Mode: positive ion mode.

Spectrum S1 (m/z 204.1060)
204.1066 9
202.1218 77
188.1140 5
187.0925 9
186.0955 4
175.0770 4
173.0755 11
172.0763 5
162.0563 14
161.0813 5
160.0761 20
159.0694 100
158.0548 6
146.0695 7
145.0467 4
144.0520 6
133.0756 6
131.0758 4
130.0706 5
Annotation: Likely calcium adduct ion: CaC9H19NNa+. A better scan would help confirm this. Retention 167 s.

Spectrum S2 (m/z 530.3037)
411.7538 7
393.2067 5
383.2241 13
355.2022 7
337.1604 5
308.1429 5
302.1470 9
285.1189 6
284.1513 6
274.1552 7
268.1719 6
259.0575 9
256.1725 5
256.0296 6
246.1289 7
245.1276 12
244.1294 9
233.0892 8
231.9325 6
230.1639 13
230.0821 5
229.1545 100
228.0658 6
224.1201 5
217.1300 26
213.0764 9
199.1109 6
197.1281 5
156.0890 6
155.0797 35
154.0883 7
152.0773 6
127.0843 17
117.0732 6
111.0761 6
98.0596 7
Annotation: Tentatively CCC(C)C(NC(=O)C1CCCN1C(=O)CNC(=O)C1CCCN1C(=O)C(N)Cc1ccccc1)C(=O)O or a related isomer (C27H39N5O6, [M+H]+). Class: Polypeptides. A better scan would help confirm this. Retention 150 s.
Chance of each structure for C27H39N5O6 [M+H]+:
  CCC(C)C(NC(=O)C1CCCN1C(=O)CNC(=O)C1CCCN1C(=O)C(N)Cc1ccccc1)C(=O)O: 33%
  CC(C)CC(NC(=O)C1CCCN1C(=O)CNC(=O)C1CCCN1C(=O)C(N)Cc1ccccc1)C(=O)O (in silico): 7%
  CCC(C)C(NC(=O)C1CCCN1C(=O)C(Cc1ccccc1)NC(=O)C1CCCN1C(=O)CN)C(=O)O: 3%
  something else: 57%
Fragment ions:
  308.1429 C18H18N3O2+
  285.1189 C11H17N4O5+
  274.1552 C15H20N3O2+
  268.1719 C18H22NO+
  259.0575 C14H11O5+
  256.1725 C17H22NO+
  256.0296 C7H6N5O6+
  246.1289 C18H16N+
  245.1276 C14H17N2O2+
  244.1294 C10H18N3O4+
  233.0892 C7H13N4O5+
  230.1639 C14H20N3+
  230.0821 C13H12NO3+
  229.1545 C11H21N2O3+
  228.0658 C13H10NO3+
  224.1201 C14H14N3+
  217.1300 C8H17N4O3+
  199.1109 C14H15O+
  197.1281 C10H17N2O2+
  156.0890 C5H10N5O+
  98.0596 C5H8NO+

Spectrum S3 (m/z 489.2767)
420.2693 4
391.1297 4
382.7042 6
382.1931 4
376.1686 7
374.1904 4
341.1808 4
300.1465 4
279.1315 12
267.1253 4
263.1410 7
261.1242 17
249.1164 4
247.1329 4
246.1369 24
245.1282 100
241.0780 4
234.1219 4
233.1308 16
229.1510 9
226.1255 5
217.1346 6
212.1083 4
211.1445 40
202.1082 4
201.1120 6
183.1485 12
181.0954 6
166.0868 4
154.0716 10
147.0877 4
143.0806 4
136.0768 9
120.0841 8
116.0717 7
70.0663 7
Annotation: Tentatively CC(C)CC(N)C(=O)N1CCCC1C(=O)NC(Cc1ccc(O)cc1)C(=O)N1CCCC1C(=O)O or a related isomer (C25H36N4O6, [M+H]+). Class: Polypeptides. A better scan would help confirm this. Retention 150 s.
Chance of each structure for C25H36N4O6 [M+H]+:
  CC(C)CC(N)C(=O)N1CCCC1C(=O)NC(Cc1ccc(O)cc1)C(=O)N1CCCC1C(=O)O: 30%
  CCC(C)C(N)C(=O)N1CCCC1C(=O)NC(Cc1ccc(O)cc1)C(=O)N1CCCC1C(=O)O (in silico): 5%
  something else: 65%
Fragment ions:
  376.1686 C22H22N3O3+
  245.1282 C14H17N2O2+
  217.1346 C13H17N2O+
  211.1445 C11H19N2O2+
  183.1485 C10H19N2O+
  181.0954 C9H13N2O2+
  154.0716 C4H12NO5+
  143.0806 C6H11N2O2+
  136.0768 C8H10NO+
  116.0717 C5H10NO2+
  70.0663 C4H8N+

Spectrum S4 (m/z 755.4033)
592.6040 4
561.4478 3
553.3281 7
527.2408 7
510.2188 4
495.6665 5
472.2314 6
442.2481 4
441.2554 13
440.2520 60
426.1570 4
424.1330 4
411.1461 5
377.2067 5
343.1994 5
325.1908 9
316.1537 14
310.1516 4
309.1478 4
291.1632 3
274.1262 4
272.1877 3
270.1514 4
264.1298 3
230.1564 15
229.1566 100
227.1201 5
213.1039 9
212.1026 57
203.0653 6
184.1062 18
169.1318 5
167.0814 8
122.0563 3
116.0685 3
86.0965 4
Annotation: Likely formula C33H54N8O12 ([M+H]+, ion C33H55N8O12+). Retention 150 s.
Fragment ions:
  230.1564 C15H20NO+
  212.1026 C9H14N3O3+
  167.0814 C8H11N2O2+
  86.0965 C5H12N+

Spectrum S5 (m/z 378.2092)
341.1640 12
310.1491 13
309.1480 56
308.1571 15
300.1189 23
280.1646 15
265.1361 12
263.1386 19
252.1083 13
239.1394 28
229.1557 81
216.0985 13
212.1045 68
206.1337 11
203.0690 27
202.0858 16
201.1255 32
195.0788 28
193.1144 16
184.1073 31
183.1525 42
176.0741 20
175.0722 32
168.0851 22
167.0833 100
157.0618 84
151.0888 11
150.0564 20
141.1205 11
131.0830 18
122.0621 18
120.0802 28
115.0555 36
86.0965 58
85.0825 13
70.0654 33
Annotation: Best ion formula, uncertain: C16H32N3O5S+. This ion alone may not settle the call. Retention 154 s.
Fragment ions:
  309.1480 C12H25N2O5S+
  280.1646 C14H22N3O3+
  265.1361 C14H21N2OS+
  263.1386 C14H19N2O3+
  239.1394 C12H19N2O3+
  229.1557 C11H21N2O3+
  216.0985 C8H14N3O4+
  203.0690 C12H11O3+
  202.0858 C12H12NO2+
  184.1073 C8H14N3O2+
  176.0741 C7H14NO2S+
  175.0722 C6H11N2O4+
  157.0618 C6H9N2O3+
  151.0888 C5H15N2OS+
  150.0564 C8H8NO2+
  131.0830 C5H11N2O2+
  122.0621 C4H12NOS+
  120.0802 C8H10N+
  115.0555 C9H7+
  86.0965 C5H12N+
  70.0654 C4H8N+

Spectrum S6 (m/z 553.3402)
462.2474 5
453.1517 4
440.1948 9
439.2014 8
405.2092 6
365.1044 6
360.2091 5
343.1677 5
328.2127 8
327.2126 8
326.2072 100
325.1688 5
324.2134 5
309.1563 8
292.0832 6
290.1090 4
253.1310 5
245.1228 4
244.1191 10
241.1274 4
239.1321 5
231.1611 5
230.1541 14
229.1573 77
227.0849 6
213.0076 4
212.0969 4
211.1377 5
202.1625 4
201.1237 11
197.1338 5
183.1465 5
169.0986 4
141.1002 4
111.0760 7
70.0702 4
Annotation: Tentatively CCC(C)C(NC(=O)C(N)CC(N)=O)C(=O)N1CCCC1C(=O)N1CCCC1C(=O)NC(CC(C)C)C(=O)O or a related isomer (C26H44N6O7, [M+H]+). Class: Polypeptides. A better scan would help confirm this. Retention 159 s.
Chance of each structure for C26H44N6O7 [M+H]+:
  CCC(C)C(NC(=O)C(N)CC(N)=O)C(=O)N1CCCC1C(=O)N1CCCC1C(=O)NC(CC(C)C)C(=O)O: 28%
  CCC(C)C(NC(=O)C1CCCN1C(=O)C1CCCN1C(=O)C(NC(=O)C(N)CC(N)=O)C(C)CC)C(=O)O (in silico): 8%
  something else: 64%
Fragment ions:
  325.1688 C11H25N4O7+
  309.1563 C14H21N4O4+
  290.1090 C9H16N5O6+
  239.1321 C7H19N4O5+
  230.1541 C15H20NO+
  211.1377 C6H19N4O4+
  201.1237 C9H17N2O3+

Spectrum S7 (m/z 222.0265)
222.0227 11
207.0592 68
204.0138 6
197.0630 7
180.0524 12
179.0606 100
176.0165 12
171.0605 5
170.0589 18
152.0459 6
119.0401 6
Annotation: Likely calcium adduct ion: CaC9H12NOS+. Retention 200 s.

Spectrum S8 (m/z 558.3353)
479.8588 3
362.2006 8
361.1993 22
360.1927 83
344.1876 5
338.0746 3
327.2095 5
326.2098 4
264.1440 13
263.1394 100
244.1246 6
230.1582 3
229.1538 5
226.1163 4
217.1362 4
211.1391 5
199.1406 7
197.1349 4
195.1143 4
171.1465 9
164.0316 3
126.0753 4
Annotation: [M+H]+ of C29H43N5O6; probably CC(C)C(N)C(=O)NC(C(=O)N1CCCC1C(=O)N1CCCC1C(=O)NC(Cc1ccccc1)C(=O)O)C(C)C or a near isomer. Class: Polypeptides. Retention 161 s.
Chance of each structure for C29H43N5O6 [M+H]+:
  CC(C)C(N)C(=O)NC(C(=O)N1CCCC1C(=O)N1CCCC1C(=O)NC(Cc1ccccc1)C(=O)O)C(C)C: 75%
  something else: 25%
Fragment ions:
  361.1993 C21H29O5+
  360.1927 C19H26N3O4+
  344.1876 C20H26NO4+
  327.2095 C20H27N2O2+
  263.1394 C14H19N2O3+
  244.1246 C5H18N5O6+
  229.1538 C11H21N2O3+
  211.1391 C6H19N4O4+
  195.1143 C10H15N2O2+

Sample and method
Sample origin: Pseudomonas aeruginosa
MS platform: microTOF LC
Sample: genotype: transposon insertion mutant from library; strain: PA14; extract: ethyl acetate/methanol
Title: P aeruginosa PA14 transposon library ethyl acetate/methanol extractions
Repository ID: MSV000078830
